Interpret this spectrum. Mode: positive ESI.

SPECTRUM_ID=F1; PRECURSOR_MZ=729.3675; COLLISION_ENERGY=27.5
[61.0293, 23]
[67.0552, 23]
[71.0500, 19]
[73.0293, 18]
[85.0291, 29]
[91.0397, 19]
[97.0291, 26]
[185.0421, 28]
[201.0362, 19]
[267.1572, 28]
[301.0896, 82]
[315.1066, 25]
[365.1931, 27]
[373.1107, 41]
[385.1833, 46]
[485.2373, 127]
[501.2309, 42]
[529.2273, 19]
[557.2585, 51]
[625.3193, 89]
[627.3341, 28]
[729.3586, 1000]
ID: No confident match or formula.

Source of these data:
Source given for the study: Bergenia purpurascens
Instrument: Q Exactive
Title: Reference metabolome of Bergenia purpurascens, several tissues, redundant spectra removed
